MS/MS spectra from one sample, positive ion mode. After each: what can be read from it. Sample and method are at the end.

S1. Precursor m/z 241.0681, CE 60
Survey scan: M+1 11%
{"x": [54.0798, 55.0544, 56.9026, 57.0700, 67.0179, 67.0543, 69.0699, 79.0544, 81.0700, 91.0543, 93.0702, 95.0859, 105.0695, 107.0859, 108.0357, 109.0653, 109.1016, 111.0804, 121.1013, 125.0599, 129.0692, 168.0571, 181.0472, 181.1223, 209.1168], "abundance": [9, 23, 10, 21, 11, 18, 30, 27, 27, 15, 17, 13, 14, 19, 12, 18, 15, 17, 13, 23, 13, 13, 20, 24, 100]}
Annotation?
Ion formula probably C9H14NaO6+. The call may need more than this one scan. Confidence 0.76. RT = 451 s.
Fragment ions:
- 55.0544: C4H7+
- 57.0700: C4H9+
- 67.0179: C4H3O+
- 67.0543: C5H7+
- 69.0699: C5H9+
- 79.0544: C6H7+
- 81.0700: C6H9+
- 91.0543: C7H7+
- 93.0702: C7H9+
- 95.0859: C7H11+
- 105.0695: C8H9+
- 109.0653: C7H9O+
- 111.0804: C7H11O+
- 125.0599: C7H9O2+
- 181.0472: C7H10NaO4+ (C2H4O2 lost)

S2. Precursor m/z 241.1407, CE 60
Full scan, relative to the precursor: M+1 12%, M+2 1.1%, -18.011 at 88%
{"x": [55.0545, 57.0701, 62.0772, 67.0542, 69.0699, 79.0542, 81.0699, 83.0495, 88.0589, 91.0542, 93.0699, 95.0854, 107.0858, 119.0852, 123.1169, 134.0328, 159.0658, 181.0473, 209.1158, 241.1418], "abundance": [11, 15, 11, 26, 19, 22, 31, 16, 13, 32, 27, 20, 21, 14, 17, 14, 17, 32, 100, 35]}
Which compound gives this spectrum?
Ion formula probably C11H22NaO4+. Another ion of the same compound would help confirm this. Confidence 0.77. RT = 453 s.
Fragment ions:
- 55.0545: C4H7+
- 57.0701: C4H9+
- 67.0542: C5H7+
- 69.0699: C5H9+
- 79.0542: C6H7+
- 81.0699: C6H9+
- 83.0495: C5H7O+
- 91.0542: C7H7+
- 93.0699: C7H9+
- 95.0854: C7H11+
- 107.0858: C8H11+
- 119.0852: C9H11+
- 123.1169: C9H15+
- 209.1158: C10H18NaO3+ (CH4O lost)
- 241.1418: C11H22NaO4+ (precursor)

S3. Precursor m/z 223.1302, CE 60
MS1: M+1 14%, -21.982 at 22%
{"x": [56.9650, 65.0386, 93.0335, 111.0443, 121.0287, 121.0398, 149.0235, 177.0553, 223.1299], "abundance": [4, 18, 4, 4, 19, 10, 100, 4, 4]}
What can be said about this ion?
Ion formula probably C11H20NaO3+. This scan alone may not settle the call. Much of the strong signal is not assigned to this ion. RT = 453 s

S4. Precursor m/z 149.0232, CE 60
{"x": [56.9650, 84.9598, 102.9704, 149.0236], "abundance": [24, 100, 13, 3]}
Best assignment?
Composition C8H5O3+; not identified further. Possibly formed in the source. Much of the strong signal is not assigned to this ion. The spectrum may be mixed. RT = 455 s

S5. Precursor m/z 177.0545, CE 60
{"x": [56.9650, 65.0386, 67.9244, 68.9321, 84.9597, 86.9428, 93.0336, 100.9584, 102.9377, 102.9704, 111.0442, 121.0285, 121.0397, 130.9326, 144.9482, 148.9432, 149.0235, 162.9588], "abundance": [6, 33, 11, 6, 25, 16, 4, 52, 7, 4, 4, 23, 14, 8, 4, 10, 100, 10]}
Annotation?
Likely Monoethyl phthalate, CCOC(=O)c1ccccc1C(=O)O (C10H10O4, [M+H-H2O]+). Class: Benzene and substituted derivatives. Confidence 0.78. The spectrum may be mixed. RT = 455 s.
Fragment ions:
- 65.0386: C5H5+
- 93.0336: C6H5O+ (C4H4O2 lost)
- 121.0285: C7H5O2+ (C3H4O lost)
- 149.0235: C8H5O3+ (C2H4 lost)
Chance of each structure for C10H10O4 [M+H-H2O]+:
- Monoethyl phthalate, CCOC(=O)c1ccccc1C(=O)O: 0.78
- none of these: 0.22

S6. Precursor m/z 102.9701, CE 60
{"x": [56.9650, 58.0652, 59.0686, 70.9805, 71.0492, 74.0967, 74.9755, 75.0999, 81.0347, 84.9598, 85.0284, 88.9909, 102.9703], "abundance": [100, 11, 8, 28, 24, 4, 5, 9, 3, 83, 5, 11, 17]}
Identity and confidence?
Reads as calcium adduct ion (CaCH3O3+). Confidence 0.91. The spectrum may be mixed. RT = 463 s

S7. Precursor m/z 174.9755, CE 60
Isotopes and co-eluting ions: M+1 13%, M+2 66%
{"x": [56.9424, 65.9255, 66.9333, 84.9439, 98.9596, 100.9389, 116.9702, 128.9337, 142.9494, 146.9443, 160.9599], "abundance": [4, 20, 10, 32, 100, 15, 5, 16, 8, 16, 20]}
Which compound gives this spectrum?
Reads as inorganic or metal-containing ion. Confidence 0.80. RT = 463 s

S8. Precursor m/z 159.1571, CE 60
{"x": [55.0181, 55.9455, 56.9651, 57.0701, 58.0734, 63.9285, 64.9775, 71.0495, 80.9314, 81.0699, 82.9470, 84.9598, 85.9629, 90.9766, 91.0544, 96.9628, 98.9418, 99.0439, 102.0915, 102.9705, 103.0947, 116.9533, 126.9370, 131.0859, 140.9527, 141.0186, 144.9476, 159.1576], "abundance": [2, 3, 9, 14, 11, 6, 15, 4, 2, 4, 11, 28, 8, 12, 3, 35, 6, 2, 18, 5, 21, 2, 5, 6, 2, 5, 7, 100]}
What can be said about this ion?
Mass differences fit C4H8 to 103.0947. The spectrum may be mixed. RT = 465 s

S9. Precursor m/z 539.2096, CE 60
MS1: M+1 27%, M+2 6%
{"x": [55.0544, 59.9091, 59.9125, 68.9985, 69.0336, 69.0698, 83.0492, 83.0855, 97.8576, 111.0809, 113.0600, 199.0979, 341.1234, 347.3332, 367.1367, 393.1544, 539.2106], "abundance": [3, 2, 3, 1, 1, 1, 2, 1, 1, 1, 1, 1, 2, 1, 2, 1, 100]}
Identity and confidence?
Unassigned. RT = 469 s

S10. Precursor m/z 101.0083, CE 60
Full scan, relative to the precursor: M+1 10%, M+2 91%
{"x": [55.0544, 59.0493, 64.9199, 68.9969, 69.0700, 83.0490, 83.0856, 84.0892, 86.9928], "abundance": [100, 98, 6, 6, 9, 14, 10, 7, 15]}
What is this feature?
Unassigned. RT = 469 s

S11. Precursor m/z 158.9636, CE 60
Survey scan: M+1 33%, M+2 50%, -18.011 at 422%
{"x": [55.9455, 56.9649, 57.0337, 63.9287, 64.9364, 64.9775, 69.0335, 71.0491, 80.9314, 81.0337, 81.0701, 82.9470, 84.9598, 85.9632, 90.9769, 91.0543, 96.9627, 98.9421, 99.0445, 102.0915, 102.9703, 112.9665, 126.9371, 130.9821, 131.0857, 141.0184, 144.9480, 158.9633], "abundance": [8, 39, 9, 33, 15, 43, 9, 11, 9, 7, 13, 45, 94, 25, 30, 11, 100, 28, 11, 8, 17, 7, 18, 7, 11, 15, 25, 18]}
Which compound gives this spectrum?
Mass differences fit CH4O to 126.9371, C2H4O2 to 98.9421. RT = 469 s

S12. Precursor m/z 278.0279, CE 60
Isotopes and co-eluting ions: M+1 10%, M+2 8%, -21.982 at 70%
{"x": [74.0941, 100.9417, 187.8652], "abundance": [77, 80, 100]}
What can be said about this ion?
Composition C11H13NNaO2S2+; not identified further. Another ion of the same compound would help confirm this. RT = 471 s

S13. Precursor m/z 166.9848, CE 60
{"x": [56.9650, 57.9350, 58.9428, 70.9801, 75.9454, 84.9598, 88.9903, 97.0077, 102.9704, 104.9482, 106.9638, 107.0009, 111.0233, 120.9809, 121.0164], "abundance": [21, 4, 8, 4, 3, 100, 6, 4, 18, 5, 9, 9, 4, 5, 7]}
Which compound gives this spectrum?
Reads as inorganic or metal-containing ion. Confidence 0.80. The spectrum may be mixed. RT = 474 s

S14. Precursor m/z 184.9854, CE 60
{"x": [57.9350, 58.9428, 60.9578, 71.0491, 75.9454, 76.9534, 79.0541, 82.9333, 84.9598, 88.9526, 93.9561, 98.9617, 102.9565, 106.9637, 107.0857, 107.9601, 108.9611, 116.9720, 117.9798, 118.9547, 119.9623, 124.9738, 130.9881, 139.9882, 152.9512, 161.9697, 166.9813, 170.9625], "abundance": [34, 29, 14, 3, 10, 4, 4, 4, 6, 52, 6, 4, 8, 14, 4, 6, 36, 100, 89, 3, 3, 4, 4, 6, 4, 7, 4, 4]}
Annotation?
Reads as inorganic or metal-containing ion. Confidence 0.65. The spectrum may be mixed. RT = 477 s

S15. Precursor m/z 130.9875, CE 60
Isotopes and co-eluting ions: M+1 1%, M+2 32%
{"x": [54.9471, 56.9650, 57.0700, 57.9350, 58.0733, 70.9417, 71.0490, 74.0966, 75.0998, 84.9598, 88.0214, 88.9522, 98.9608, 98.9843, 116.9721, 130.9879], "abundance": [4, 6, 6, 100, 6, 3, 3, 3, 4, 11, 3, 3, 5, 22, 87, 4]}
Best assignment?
Reads as inorganic or metal-containing ion. Confidence 0.80. RT = 478 s

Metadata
Acquired on: Thermo Q Exactive Orbitrap
This injection: material: cytokinin standard mix; method: positive mode, data-dependent top5 MS2; run type: standard; chromatography: Reversed phase; ACQUITY UPLC BEH C18 (100 x 2.1mm,1.7um)
Title: Metabolomics analysis of Cormus domestica (L.) fruits and the valorisation of an ethnobotanical heritage of culinary and medicinal uses in Italy
